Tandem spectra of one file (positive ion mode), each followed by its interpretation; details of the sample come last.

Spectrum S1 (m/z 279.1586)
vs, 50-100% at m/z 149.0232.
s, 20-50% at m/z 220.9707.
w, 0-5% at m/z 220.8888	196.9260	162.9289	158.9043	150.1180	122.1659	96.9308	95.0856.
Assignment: Likely formula C16H22O4 ([M+H]+, ion C16H23O4+). Confidence 0.95. Eluted at 76 s.
Peaks:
149.0232: C8H5O3+
Candidates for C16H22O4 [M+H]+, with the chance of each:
Dibutyl phthalate, CCCCOC(=O)c1ccccc1C(=O)OCCCC, p=0.30
Diisobutyl phthalate, CC(C)COC(=O)c1ccccc1C(=O)OCC(C)C, p=0.11
MEHP, CCCCC(CC)COC(=O)c1ccccc1C(=O)O, p=0.08
Octyl hydrogen phthalate, CCCCCCCCOC(=O)c1ccccc1C(=O)O, p=0.05
not listed, p=0.46

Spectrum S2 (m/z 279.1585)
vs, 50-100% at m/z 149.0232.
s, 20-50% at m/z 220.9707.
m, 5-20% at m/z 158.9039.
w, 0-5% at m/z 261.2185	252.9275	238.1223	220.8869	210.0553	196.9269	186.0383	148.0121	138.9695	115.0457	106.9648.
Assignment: Best ion formula, uncertain: C16H23O4+. A better scan would help confirm this. Confidence 0.88. Eluted at 100 s.
Peaks:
149.0232: C8H5O3+
Candidates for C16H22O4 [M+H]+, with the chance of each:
Diisobutyl phthalate, CC(C)COC(=O)c1ccccc1C(=O)OCC(C)C, p=0.21
Octyl hydrogen phthalate, CCCCCCCCOC(=O)c1ccccc1C(=O)O, p=0.05
Dibutyl phthalate, CCCCOC(=O)c1ccccc1C(=O)OCCCC, p=0.04
not listed, p=0.70

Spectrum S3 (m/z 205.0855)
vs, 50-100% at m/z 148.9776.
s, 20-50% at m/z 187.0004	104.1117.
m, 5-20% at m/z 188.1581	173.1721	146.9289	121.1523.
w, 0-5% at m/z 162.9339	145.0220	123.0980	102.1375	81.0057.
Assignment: Best ion formula, uncertain: C12H13O3+. A better scan would help confirm this. Some main peaks are unassigned, so the spectrum may be mixed. Eluted at 108 s.

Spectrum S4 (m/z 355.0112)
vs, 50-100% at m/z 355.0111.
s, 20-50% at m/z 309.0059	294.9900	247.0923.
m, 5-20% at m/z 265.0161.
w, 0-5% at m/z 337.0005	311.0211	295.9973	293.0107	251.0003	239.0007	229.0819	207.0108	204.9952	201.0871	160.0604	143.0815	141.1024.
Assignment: Neutral losses: CH2O2 to 309.0059, C2H4O2 to 294.9900. Small ions: 143.0815 C6H11N2O2+. Eluted at 129 s.

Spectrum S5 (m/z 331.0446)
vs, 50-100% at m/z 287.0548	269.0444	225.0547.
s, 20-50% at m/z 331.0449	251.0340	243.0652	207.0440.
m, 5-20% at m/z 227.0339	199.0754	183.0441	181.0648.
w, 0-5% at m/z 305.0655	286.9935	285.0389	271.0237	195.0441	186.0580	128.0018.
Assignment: Candidate ion formulas, none certain: C16H11O8+ (87% of fragment height). Assuming C16H11O8+: main product ions: 287.0548 C15H11O6+, 269.0444 C15H9O5+, 243.0652 C14H11O4+, 227.0339 C13H7O4+, 225.0547 C14H9O3+, 199.0754 C13H11O2+, 195.0441 C13H7O2+, 183.0441 C12H7O2+, 181.0648 C13H9O+. Neutral losses: CO2 to 287.0548. Eluted at 131 s.

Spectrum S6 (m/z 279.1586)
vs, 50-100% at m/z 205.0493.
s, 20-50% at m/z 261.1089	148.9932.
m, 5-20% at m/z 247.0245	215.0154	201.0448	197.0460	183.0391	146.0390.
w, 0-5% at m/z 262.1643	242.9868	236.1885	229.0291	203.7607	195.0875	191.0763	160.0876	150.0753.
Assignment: Best ion formula, uncertain: C16H23O4+. A better scan would help confirm this. Some main peaks are unassigned, so the spectrum may be mixed. Eluted at 137 s.

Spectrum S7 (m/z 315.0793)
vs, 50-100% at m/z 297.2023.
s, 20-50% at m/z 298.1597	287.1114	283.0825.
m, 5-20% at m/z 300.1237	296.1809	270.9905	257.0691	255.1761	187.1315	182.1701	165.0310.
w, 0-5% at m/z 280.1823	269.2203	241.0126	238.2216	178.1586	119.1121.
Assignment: Best ion formula, uncertain: C10H16N2NaO8+. Another ion of the same compound would help confirm this. Some main peaks are unassigned, so the spectrum may be mixed. Eluted at 139 s.

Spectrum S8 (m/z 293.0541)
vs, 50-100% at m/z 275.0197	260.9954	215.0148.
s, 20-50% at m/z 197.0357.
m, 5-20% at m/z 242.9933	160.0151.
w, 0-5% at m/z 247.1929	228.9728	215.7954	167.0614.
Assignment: Likely inorganic or metal-containing ion. A better scan would help confirm this. Confidence 0.78. Eluted at 142 s.

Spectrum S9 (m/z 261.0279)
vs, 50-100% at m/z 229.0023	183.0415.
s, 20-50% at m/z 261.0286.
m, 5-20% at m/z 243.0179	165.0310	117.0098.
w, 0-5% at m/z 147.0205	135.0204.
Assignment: Likely metal adduct ion. Confidence 0.72. Eluted at 145 s.

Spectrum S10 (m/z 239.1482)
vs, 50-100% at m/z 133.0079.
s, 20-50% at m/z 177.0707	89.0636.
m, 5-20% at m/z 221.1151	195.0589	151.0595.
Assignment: Best ion formula, uncertain: C10H23O6+. A better scan would help confirm this. Some main peaks are unassigned, so the spectrum may be mixed. Eluted at 148 s.

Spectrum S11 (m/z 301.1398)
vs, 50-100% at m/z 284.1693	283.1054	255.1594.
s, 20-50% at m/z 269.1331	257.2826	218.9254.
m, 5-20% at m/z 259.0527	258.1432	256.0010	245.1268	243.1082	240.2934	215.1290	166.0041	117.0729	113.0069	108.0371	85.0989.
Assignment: Best ion formula, uncertain: C16H22NaO4+. A better scan would help confirm this. Some main peaks are unassigned, so the spectrum may be mixed. Eluted at 162 s.

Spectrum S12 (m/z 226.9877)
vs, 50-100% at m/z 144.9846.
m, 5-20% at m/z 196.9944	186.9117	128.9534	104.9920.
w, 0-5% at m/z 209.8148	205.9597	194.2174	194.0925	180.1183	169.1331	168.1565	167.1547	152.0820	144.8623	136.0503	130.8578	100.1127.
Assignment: Reads as salt cluster ion (C4H7O5Na4+). Confidence 0.97. Eluted at 166 s.

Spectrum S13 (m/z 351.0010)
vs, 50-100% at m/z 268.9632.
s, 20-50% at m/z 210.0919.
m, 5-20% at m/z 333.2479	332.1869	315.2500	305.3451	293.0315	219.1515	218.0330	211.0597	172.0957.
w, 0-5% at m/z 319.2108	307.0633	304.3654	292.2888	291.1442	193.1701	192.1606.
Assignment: Reads as salt cluster ion (C8H12O8Na5+). A better scan would help confirm this. Confidence 0.94. Eluted at 168 s.

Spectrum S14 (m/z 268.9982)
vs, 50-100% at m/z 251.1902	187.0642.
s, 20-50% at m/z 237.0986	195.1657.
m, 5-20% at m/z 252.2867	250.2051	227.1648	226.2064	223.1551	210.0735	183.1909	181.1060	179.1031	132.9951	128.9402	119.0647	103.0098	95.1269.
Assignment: Reads as salt cluster ion (C6H9O6Na4+). A better scan would help confirm this. Confidence 0.95. Eluted at 174 s.

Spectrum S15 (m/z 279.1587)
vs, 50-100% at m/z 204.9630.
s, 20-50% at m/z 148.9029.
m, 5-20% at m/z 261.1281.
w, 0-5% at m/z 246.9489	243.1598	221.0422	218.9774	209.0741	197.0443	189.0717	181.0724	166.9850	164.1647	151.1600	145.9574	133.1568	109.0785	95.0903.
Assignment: Best ion formula, uncertain: C16H23O4+. A better scan would help confirm this. Some main peaks are unassigned, so the spectrum may be mixed. Eluted at 182 s.

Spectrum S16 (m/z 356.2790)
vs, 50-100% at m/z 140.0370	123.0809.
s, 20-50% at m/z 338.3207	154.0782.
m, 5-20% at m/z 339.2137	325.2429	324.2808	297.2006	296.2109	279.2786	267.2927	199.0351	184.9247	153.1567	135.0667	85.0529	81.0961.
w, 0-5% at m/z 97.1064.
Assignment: Best ion formula, uncertain: C20H38NO4+. A better scan would help confirm this. Some main peaks are unassigned, so the spectrum may be mixed. Eluted at 184 s.

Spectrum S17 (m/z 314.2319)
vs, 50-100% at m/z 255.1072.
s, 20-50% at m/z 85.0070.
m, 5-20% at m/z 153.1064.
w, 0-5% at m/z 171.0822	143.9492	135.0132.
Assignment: Best ion formula, uncertain: C17H32NO4+. A better scan would help confirm this. Some main peaks are unassigned, so the spectrum may be mixed. Eluted at 187 s.

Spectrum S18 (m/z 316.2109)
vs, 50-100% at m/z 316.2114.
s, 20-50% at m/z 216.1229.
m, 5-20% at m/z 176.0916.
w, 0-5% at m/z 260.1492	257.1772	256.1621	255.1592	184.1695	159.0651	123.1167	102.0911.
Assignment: Tentatively COC(=O)CCC(=O)OCCN1C(C)(C)CC(O)CC1(C)C (C16H29NO5, [M+H]+). Confidence 0.64. Eluted at 187 s.
Peaks:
102.0911: C5H12NO+
123.1167: C9H15+
159.0651: C7H11O4+
176.0916: C7H14NO4+
216.1229: C10H18NO4+
316.2114: C16H30NO5+ precursor
Candidates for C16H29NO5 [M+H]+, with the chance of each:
COC(=O)CCC(=O)OCCN1C(C)(C)CC(O)CC1(C)C, p=0.64
C=C(CC(=O)OC)OOCCN1C(C)(C)CC(O)CC1(C)C, p=0.06
COC(=O)CCC(=O)OCCN1C(C)(C)CCC(O)C1(C)C, p=0.03
not listed, p=0.27

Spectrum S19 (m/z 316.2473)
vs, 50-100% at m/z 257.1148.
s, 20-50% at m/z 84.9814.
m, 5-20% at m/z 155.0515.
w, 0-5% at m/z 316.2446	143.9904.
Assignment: Best ion formula, uncertain: C17H34NO4+. A better scan would help confirm this. Some main peaks are unassigned, so the spectrum may be mixed. Eluted at 204 s.

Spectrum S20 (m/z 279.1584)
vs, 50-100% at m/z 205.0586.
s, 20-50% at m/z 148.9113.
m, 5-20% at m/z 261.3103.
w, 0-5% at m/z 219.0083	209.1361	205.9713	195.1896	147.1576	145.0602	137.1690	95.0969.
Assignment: The ion is C16H23O4+. A better scan would help confirm this. Some main peaks are unassigned, so the spectrum may be mixed. Eluted at 206 s.

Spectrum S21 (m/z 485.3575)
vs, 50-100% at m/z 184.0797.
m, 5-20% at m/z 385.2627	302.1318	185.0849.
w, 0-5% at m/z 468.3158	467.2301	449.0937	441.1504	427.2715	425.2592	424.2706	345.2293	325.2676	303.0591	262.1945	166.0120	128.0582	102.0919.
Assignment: Best ion formula, uncertain: C26H49N2O6+. A better scan would help confirm this. Some main peaks are unassigned, so the spectrum may be mixed. Eluted at 212 s.

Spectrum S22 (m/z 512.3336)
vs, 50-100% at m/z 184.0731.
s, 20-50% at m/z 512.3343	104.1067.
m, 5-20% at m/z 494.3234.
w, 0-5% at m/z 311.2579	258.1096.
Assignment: A weak lead: LPC 16:0;O, C24H50NO8P, [M+H]+. Confidence 0.99. Eluted at 218 s.
Peaks:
104.1067: C5H14NO+
184.0731: C5H15NO4P+
494.3234: C24H49NO7P+
512.3343: C24H51NO8P+ precursor

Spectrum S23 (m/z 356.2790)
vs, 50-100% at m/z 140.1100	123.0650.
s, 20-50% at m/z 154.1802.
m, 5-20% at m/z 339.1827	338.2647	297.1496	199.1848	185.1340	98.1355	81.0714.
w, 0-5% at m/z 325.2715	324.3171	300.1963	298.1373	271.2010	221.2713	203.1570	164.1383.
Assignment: Best ion formula, uncertain: C20H38NO4+. A better scan would help confirm this. Eluted at 229 s.

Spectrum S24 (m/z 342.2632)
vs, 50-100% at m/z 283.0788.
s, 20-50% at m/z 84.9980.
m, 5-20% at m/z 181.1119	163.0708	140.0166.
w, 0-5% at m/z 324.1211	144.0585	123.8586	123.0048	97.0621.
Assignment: Best ion formula, uncertain: C19H36NO4+. A better scan would help confirm this. Some main peaks are unassigned, so the spectrum may be mixed. Eluted at 231 s.

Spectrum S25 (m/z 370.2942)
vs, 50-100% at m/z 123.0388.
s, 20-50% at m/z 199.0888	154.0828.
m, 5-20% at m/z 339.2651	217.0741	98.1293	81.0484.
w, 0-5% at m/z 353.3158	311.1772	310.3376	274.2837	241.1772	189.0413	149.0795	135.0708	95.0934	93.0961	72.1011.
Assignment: Best ion formula, uncertain: C21H40NO4+. Some main peaks are unassigned, so the spectrum may be mixed. Eluted at 233 s.

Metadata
Sample origin: Homo sapiens
Mass spectrometer: LTQ Velos ETD
Study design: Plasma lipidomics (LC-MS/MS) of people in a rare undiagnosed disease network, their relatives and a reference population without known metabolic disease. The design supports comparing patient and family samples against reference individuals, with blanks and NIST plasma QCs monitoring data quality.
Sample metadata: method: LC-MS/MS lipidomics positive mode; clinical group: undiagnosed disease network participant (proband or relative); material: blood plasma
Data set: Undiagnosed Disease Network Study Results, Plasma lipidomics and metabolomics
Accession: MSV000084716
